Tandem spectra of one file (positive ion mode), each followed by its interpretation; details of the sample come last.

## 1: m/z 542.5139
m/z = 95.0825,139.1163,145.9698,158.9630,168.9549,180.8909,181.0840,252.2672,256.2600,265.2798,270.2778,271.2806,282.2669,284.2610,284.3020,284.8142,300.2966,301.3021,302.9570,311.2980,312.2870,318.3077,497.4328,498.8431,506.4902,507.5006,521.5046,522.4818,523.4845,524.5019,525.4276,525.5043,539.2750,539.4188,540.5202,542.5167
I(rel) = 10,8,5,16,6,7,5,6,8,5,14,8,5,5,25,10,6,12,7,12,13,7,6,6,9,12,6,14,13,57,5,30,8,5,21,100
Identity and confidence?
Ion formula probably C33H68NO4+. Elutes at 539 s.

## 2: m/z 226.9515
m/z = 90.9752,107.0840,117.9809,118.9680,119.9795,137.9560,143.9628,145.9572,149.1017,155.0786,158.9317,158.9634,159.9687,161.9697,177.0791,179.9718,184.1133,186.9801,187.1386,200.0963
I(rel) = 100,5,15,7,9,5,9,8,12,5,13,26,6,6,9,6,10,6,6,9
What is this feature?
Probably not a sample metabolite as such: salt cluster ion, C3HO4F3Na3+. This scan alone may not settle the call. (p = 0.95). Elutes at 540 s.

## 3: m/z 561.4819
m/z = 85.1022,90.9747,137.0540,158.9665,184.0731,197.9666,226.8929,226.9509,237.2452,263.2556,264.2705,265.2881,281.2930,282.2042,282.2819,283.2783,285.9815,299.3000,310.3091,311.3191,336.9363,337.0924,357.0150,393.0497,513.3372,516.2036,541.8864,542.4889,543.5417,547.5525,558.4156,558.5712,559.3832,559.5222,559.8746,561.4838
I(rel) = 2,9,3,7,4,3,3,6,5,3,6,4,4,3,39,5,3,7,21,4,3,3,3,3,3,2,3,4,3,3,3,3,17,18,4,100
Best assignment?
Ion formula probably C34H66NaO4+. This ion alone may not settle the call. Elutes at 541 s.

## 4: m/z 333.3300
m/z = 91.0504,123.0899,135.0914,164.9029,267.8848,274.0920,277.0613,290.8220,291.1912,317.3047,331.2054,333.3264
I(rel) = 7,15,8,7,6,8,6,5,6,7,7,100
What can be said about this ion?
Composition C22H41N2+; not identified further. This scan alone may not settle the call. Elutes at 545 s.

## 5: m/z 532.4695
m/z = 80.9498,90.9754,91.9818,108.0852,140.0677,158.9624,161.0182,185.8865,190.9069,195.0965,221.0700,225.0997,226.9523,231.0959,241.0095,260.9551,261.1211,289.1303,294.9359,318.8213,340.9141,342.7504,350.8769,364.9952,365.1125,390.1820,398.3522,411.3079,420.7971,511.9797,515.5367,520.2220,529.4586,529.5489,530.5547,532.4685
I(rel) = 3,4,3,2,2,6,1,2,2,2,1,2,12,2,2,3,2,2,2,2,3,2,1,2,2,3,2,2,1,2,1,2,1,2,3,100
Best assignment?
Composition C32H63NNaO3+; not identified further. This ion alone may not settle the call. Elutes at 552 s.

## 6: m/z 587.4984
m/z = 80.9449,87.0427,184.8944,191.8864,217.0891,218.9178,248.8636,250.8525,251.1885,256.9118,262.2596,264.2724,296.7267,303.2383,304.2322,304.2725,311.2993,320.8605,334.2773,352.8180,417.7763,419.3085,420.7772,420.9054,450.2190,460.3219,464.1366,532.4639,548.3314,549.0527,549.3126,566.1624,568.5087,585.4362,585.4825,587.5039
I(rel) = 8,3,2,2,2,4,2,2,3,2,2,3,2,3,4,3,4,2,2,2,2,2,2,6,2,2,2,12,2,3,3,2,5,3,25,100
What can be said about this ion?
Ion formula probably C36H68NaO4+. This scan alone may not settle the call. Elutes at 552 s.

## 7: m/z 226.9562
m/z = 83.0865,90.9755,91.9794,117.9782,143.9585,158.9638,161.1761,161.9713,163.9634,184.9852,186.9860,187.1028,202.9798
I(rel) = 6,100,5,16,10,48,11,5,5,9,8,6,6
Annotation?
Likely inorganic or metal-containing ion. (p = 0.80). Elutes at 554 s.

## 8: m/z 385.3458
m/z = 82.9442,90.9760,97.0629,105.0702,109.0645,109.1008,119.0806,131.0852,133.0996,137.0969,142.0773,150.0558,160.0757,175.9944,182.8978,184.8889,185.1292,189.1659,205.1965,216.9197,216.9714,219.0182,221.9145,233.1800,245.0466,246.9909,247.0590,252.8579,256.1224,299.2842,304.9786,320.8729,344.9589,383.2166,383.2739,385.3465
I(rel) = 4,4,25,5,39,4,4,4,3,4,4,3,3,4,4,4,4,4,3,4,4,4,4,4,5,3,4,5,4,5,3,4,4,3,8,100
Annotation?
Ion formula probably C27H45O+. Elutes at 556 s.

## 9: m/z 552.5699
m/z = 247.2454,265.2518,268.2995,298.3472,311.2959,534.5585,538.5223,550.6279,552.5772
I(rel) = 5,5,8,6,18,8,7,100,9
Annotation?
Composition C36H74NO2+; not identified further. This scan alone may not settle the call. Some main peaks are unassigned, so the spectrum may be mixed. Elutes at 557 s.

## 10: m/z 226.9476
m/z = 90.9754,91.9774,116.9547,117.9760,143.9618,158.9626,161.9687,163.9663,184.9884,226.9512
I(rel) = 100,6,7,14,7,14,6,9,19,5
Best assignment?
Likely inorganic or metal-containing ion. (p = 0.80). Elutes at 559 s.

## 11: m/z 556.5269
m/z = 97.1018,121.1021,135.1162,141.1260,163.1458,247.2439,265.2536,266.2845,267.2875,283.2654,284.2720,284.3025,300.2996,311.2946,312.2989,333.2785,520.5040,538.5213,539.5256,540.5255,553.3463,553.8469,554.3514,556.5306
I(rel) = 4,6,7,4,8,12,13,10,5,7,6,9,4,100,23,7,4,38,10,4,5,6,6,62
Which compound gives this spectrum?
Tentatively the lipid Cer 34:0;O3 (C34H69NO4, [M+H]+). This scan alone may not settle the call. (p = 0.54). Elutes at 560 s.
Assigned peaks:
  m/z 556.5306 precursor
  m/z 538.5213 C34H68NO3+ loss of H2O
  m/z 311.2946 C20H39O2+
  m/z 283.2654 C18H35O2+
  m/z 266.2845 C18H36N+
  m/z 265.2536 C18H33O+
  m/z 247.2439 C18H31+
  m/z 135.1162 C10H15+
  m/z 121.1021 C9H13+
  m/z 97.1018 C7H13+

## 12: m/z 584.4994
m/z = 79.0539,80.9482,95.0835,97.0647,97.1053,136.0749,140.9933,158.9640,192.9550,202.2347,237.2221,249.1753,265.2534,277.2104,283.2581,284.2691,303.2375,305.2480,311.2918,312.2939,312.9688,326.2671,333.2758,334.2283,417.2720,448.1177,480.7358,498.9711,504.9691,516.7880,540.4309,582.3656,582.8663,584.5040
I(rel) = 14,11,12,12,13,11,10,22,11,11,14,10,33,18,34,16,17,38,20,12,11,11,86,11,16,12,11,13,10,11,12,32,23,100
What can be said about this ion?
Ion formula probably C36H67NNaO3+. This ion alone may not settle the call. Elutes at 561 s.

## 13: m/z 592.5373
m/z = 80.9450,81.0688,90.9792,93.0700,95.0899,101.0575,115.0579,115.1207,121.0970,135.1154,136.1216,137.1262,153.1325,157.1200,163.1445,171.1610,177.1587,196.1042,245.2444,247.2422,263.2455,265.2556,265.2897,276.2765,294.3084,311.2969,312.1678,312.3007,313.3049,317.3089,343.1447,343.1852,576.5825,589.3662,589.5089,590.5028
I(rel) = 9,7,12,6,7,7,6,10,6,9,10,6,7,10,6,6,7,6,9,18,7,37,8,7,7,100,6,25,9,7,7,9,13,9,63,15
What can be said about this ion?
Ion formula probably C38H71O4+. The selected precursor is its M+1 isotope peak. Elutes at 563 s.

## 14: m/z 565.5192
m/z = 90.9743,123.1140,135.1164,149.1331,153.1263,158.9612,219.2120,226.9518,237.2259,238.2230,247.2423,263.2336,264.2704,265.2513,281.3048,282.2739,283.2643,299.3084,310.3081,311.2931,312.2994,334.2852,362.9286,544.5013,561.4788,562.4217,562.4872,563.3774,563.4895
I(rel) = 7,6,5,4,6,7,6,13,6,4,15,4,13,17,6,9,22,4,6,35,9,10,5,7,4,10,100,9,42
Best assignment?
Ion formula probably C36H69O4+. Some main peaks are unassigned, so the spectrum may be mixed. Elutes at 563 s.

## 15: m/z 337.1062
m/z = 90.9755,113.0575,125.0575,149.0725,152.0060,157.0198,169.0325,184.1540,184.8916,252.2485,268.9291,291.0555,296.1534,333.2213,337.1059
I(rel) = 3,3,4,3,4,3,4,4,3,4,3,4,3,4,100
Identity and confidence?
Ion formula probably C20H17O5+. This scan alone may not settle the call. Elutes at 564 s.

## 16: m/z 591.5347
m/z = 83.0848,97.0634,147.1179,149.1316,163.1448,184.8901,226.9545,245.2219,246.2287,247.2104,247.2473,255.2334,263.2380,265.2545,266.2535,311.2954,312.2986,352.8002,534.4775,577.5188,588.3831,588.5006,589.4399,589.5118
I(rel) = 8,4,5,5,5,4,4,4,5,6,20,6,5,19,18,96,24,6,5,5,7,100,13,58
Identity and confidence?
Ion formula probably C38H71O4+. This scan alone may not settle the call. Some main peaks are unassigned, so the spectrum may be mixed. Elutes at 565 s.

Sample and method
Organism: Homo sapiens
Instrument: impact
Study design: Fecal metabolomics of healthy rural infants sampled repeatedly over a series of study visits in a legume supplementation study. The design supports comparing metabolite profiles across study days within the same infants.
Time: day 18
Method: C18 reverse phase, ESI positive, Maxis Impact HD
Material: feces
Extract: ethanol-water (9:1)
Clinical group: healthy
Data set: Malawi Legume Study
MassIVE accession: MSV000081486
